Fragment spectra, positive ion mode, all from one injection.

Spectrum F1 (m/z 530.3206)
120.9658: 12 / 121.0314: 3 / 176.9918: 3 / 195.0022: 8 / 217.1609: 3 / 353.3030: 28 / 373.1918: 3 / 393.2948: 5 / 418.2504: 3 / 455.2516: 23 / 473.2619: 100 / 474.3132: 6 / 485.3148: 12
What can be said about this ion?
C25H50NNaO7P+; most likely C25H50NO7P as [M+Na]+. No structure assigned. Eluted at 21.9 min.
Fragment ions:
195.0022: C3H9NaO6P+
455.2516: C22H41NaO6P+ (C3H9NO lost)
473.2619: C22H43NaO7P+ (C3H7N lost)
Possible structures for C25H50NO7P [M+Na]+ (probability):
CCCCCCCCCC=CCCCCCCCC(=O)OCC(O)COP(=O)(O)OCCNC (in silico) (15%)
CCCCCCC1CC1CCCCCCCCCC(=O)OCC(O)COP(=O)(O)OCCNC (in silico) (4%)
other (81%)

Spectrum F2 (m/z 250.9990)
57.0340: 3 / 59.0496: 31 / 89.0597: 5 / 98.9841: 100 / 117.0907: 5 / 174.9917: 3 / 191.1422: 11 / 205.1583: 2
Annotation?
No confident formula. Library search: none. Eluted at 20.7 min.

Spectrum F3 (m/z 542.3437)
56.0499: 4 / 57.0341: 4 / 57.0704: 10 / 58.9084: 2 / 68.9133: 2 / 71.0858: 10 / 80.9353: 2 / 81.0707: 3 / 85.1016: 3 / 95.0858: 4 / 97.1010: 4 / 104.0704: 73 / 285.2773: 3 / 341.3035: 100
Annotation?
Fragments with one fitting formula: 104.0704 C4H10NO2+, 71.0858 C5H11+, 57.0704 C4H9+. Candidate ion formulas, none certain: C32H48NO6+ 0.24; C25H53NO9P+ 0.24. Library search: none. Eluted at 21.0 min.

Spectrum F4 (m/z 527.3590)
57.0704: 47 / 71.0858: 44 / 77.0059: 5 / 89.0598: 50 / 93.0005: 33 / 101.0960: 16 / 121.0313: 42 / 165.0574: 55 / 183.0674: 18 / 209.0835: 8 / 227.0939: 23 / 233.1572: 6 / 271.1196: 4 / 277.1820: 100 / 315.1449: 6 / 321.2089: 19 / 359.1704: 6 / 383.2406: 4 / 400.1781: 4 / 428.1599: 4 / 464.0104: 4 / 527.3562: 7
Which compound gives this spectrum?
Fragments with one fitting formula: 101.0960 C6H13O+, 89.0598 C4H9O2+, 71.0858 C5H11+. No confident formula. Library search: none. Eluted at 20.9 min.

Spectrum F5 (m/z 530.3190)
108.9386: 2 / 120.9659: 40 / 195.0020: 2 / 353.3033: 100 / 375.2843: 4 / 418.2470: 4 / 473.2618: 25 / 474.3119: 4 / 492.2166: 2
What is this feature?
C25H50NNaO7P+; most likely C25H50NO7P as [M+Na]+. No structure assigned. Class: Glycerophospholipids. Eluted at 21.4 min.
Fragment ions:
473.2618: C22H43NaO7P+ (C3H7N lost)
Possible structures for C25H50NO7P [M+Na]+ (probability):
CCCCCCCCCC=CCCCCCCCC(=O)OCC(O)COP(=O)(O)OCCNC (in silico) (15%)
CCCCCCC1CC1CCCCCCCCCC(=O)OCC(O)COP(=O)(O)OCCNC (in silico) (4%)
other (81%)

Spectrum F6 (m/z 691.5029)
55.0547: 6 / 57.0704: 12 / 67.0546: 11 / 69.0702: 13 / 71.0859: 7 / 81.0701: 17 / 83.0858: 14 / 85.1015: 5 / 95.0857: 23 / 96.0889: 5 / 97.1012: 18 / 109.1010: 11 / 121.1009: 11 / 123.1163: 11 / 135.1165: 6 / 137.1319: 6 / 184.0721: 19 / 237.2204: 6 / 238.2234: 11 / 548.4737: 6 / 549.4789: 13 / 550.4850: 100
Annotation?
Candidate ion formulas, none certain: C41H72O6P+ 0.67. Top candidate: [M+H]+ of C41H71O6P. If C41H72O6P+: fragments: 237.2204 C16H29O+, 137.1319 C10H17+, 135.1165 C10H15+, 123.1163 C9H15+, 121.1009 C9H13+, 109.1010 C8H13+, 97.1012 C7H13+, 95.0857 C7H11+, 85.1015 C6H13+, 83.0858 C6H11+, 81.0701 C6H9+, 71.0859 C5H11+, 69.0702 C5H9+, 67.0546 C5H7+, 57.0704 C4H9+, 55.0547 C4H7+. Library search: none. Eluted at 21.0 min.

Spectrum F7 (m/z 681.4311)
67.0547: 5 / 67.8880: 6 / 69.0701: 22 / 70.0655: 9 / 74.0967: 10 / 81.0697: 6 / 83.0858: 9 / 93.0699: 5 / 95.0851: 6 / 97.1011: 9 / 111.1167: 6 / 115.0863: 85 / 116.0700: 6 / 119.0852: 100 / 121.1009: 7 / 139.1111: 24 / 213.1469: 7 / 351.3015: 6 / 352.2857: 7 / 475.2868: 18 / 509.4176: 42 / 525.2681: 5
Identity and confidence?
Fragments with one fitting formula: 139.1111 C9H15O+, 121.1009 C9H13+, 119.0852 C9H11+, 116.0700 C5H10NO2+, 115.0863 C5H11N2O+, 111.1167 C8H15+, 97.1011 C7H13+, 95.0851 C7H11+, 93.0699 C7H9+, 83.0858 C6H11+, 81.0697 C6H9+, 74.0967 C4H12N+, 70.0655 C4H8N+, 69.0701 C5H9+. No confident formula. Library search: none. Eluted at 21.8 min.

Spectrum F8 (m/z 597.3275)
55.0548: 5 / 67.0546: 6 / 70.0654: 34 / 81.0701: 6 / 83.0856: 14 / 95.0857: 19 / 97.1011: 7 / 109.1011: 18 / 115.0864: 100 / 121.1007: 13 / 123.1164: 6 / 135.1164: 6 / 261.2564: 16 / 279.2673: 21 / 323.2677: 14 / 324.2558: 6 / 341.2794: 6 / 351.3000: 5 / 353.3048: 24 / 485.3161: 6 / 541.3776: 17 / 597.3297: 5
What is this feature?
Fragments with one fitting formula: 135.1164 C10H15+, 123.1164 C9H15+, 121.1007 C9H13+, 115.0864 C5H11N2O+, 109.1011 C8H13+, 97.1011 C7H13+, 95.0857 C7H11+, 83.0856 C6H11+, 81.0701 C6H9+, 70.0654 C4H8N+, 67.0546 C5H7+. No confident formula. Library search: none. Eluted at 22.1 min.

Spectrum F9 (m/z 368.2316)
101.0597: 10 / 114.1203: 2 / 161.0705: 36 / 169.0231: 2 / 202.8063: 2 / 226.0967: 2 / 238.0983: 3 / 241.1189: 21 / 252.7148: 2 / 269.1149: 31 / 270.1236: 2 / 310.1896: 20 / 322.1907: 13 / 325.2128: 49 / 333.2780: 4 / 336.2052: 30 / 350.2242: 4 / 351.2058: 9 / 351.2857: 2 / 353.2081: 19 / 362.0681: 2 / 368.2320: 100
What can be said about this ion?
C22H30N3O2+; most likely C22H29N3O2 as [M+H]+. No structure assigned. Eluted at 21.3 min.
Fragment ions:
101.0597: C5H9O2+
161.0705: C9H9N2O+
226.0967: C13H12N3O+ (C9H18O lost)
269.1149: C15H15N3O2+•
270.1236: C15H16N3O2+ (C7H14 lost)
310.1896: C19H24N3O+ (C3H6O lost)
322.1907: C20H24N3O+ (C2H6O lost)
336.2052: C21H26N3O+ (CH4O lost)
351.2058: C22H27N2O2+ (NH3 lost)
353.2081: C21H27N3O2+•
368.2320: precursor
Possible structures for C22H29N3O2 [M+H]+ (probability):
CCCCCCCc1c(C)[nH]c(C=C2N=C(c3ccc[nH]3)C=C2O)c1OC (in silico) (14%)
CCCCCCCc1c(C)[nH]c(C=C2N=C(c3ccc[nH]3)C=C2OC)c1O (in silico) (3%)
other (83%)

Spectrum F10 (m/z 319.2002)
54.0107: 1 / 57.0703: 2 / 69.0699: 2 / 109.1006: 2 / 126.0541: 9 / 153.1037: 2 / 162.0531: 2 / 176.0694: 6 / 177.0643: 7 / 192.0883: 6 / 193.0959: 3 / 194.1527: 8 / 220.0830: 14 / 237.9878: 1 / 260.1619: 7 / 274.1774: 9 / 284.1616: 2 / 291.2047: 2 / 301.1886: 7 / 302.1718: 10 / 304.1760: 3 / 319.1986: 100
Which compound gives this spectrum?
Fragments with one fitting formula: 109.1006 C8H13+, 69.0699 C5H9+, 57.0703 C4H9+. No confident formula. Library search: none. Eluted at 21.0 min.

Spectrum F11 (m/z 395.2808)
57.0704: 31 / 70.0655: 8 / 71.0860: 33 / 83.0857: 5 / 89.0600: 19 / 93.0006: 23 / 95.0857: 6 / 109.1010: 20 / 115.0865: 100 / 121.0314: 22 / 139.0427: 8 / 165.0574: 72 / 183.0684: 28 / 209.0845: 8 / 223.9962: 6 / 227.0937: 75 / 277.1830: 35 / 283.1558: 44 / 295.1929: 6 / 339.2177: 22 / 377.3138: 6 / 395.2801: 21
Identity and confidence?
Fragments with one fitting formula: 115.0865 C5H11N2O+, 109.1010 C8H13+, 95.0857 C7H11+, 89.0600 C4H9O2+, 83.0857 C6H11+, 71.0860 C5H11+, 70.0655 C4H8N+. No confident formula. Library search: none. Eluted at 21.2 min.

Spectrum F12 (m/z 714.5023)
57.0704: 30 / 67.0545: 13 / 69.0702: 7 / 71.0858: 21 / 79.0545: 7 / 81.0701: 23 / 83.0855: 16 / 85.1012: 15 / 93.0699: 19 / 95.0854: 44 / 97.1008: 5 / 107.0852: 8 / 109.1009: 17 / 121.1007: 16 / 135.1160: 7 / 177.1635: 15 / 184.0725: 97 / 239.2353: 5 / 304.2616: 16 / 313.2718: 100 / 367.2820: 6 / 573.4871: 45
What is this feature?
Ion formula C39H73NO8P+; adduct and structure open. Class: Glycerophospholipids. Eluted at 20.8 min.
Fragment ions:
57.0704: C4H9+
67.0545: C5H7+
69.0702: C5H9+
71.0858: C5H11+
79.0545: C6H7+
81.0701: C6H9+
83.0855: C6H11+
85.1012: C6H13+
93.0699: C7H9+
95.0854: C7H11+
97.1008: C7H13+
107.0852: C8H11+
109.1009: C8H13+
121.1007: C9H13+
135.1160: C10H15+
177.1635: C13H21+
184.0725: C5H15NO4P+
573.4871: C37H65O4+ (C2H8NO4P lost)

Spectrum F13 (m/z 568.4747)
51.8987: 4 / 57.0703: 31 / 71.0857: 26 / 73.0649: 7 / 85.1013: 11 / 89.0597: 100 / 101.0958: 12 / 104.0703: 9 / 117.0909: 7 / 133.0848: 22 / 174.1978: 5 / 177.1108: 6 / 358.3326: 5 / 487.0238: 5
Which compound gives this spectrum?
[M+NH4]+ of C30H62O8; a weak lead is CCCCCCCCCCCCCCCCOCCOCCOCCOCCOCCOCCOCCO or something close to it. Class: Organooxygen compounds. Eluted at 20.8 min.
Fragment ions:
57.0703: C4H9+
71.0857: C5H11+
73.0649: C4H9O+
85.1013: C6H13+
101.0958: C6H13O+
117.0909: C6H13O2+
Possible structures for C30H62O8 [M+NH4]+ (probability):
CCCCCCCCCCCCCCCCOCCOCCOCCOCCOCCOCCOCCO (64%)
other (36%)

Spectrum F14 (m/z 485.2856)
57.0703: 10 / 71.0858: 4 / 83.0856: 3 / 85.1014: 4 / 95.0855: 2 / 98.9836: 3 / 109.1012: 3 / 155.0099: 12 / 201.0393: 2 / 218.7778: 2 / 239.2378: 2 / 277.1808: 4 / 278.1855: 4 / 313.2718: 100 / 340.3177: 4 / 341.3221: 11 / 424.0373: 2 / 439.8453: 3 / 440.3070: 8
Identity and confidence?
A weak lead: LPG 16:0, C22H45O9P, [M+H]+. Eluted at 21.3 min.
Fragment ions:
57.0703: C4H9+
71.0858: C5H11+
155.0099: C3H8O5P+
313.2718: C19H37O3+ (C3H9O6P lost)

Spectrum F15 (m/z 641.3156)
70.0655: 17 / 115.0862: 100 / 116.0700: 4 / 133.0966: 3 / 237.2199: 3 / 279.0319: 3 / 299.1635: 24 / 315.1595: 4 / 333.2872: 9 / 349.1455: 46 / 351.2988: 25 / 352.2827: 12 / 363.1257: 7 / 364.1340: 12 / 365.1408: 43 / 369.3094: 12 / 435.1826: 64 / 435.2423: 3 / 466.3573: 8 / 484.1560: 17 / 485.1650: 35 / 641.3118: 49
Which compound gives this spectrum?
Fragments with one fitting formula: 115.0862 C5H11N2O+, 70.0655 C4H8N+. No confident formula. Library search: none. Eluted at 20.8 min.

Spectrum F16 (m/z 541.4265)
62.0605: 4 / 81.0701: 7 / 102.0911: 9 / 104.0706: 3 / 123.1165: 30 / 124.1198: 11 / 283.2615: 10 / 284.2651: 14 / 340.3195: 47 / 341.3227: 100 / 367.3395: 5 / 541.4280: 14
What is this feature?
Fragments with one fitting formula: 123.1165 C9H15+, 102.0911 C5H12NO+, 81.0701 C6H9+. No confident formula. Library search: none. Eluted at 21.6 min.

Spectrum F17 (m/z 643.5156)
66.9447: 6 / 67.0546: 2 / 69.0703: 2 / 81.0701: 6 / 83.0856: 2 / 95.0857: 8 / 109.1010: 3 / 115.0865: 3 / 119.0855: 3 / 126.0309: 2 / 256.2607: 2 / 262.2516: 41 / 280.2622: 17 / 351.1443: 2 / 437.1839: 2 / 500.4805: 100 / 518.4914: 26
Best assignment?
[M+H]+ of C36H71N2O5P; a weak lead is CCCCCCCCCC=CCCC=CC(O)C(COP(=O)(O)CCN)NC(=O)CCCCCCCCCCCCCCC or something close to it. Class: Sphingolipids. Eluted at 20.8 min.
Fragment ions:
81.0701: C6H9+
95.0857: C7H11+
262.2516: C18H32N+
280.2622: C18H34NO+
500.4805: C34H62NO+ (C2H10NO4P lost)
518.4914: C34H64NO2+ (C2H8NO3P lost)
Possible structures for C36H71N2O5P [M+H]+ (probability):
CCCCCCCCCC=CCCC=CC(O)C(COP(=O)(O)CCN)NC(=O)CCCCCCCCCCCCCCC (31%)
other (69%)

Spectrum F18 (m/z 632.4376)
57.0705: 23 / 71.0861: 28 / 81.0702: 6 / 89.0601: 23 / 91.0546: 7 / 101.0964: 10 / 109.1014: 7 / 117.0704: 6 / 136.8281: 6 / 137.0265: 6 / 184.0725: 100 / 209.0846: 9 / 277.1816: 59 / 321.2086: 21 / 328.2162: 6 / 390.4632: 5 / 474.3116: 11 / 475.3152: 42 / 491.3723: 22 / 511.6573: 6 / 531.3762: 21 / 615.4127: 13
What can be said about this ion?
Mass differences fit NH3 to 615.4127. Fragments with one fitting formula: 109.1014 C8H13+, 101.0964 C6H13O+, 91.0546 C7H7+, 89.0601 C4H9O2+, 81.0702 C6H9+. No confident formula. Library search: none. Eluted at 21.4 min.

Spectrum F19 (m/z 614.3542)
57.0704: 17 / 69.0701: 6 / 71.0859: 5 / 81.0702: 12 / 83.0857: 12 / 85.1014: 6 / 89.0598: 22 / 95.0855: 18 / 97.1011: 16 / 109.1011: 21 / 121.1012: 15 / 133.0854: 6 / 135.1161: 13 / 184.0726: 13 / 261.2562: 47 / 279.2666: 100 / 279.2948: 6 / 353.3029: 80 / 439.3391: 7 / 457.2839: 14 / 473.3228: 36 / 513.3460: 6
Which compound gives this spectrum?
Fragments with one fitting formula: 135.1161 C10H15+, 133.0854 C6H13O3+, 121.1012 C9H13+, 109.1011 C8H13+, 97.1011 C7H13+, 95.0855 C7H11+, 89.0598 C4H9O2+, 85.1014 C6H13+, 83.0857 C6H11+, 81.0702 C6H9+, 71.0859 C5H11+, 69.0701 C5H9+, 57.0704 C4H9+. No confident formula. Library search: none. Eluted at 22.1 min.

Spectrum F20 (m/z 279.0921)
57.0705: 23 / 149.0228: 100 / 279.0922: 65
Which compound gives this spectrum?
Tentative composition C18H16OP+. Some main peaks are unassigned, so the spectrum may be mixed. Eluted at 21.2 min.

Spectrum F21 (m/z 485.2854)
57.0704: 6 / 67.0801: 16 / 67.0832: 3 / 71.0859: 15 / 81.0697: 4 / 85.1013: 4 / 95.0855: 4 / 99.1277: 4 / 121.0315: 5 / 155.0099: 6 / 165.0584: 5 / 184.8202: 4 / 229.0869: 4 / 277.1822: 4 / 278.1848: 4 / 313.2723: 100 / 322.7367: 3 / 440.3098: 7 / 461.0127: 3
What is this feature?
Likely the lipid LPG 16:0 (C22H45O9P, [M+H]+). Eluted at 21.0 min.
Fragment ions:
57.0704: C4H9+
71.0859: C5H11+
95.0855: C7H11+
155.0099: C3H8O5P+
313.2723: C19H37O3+ (C3H9O6P lost)

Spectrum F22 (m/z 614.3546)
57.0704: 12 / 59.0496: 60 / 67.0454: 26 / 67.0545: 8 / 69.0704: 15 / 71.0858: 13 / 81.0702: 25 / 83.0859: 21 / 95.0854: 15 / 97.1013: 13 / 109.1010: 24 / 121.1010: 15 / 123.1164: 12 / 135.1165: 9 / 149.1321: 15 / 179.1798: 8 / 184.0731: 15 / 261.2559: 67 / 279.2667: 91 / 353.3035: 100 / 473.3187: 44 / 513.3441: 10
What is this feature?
Fragments with one fitting formula: 149.1321 C11H17+, 135.1165 C10H15+, 123.1164 C9H15+, 121.1010 C9H13+, 109.1010 C8H13+, 97.1013 C7H13+, 95.0854 C7H11+, 83.0859 C6H11+, 81.0702 C6H9+, 71.0858 C5H11+, 69.0704 C5H9+, 67.0545 C5H7+, 59.0496 C3H7O+, 57.0704 C4H9+. No confident formula. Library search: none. Eluted at 21.7 min.

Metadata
Organism or sample type: Pseudovibrio ascidiaceicola
Mass spectrometer: Q Exactive Plus
Preparation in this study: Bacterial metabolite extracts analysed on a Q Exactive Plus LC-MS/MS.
Material: bacterial metabolite extract
Setting: Wadden Sea isolate
Title: microbeMASST submission MPI Bremen
Keywords: Bacteria, Metabolite extract
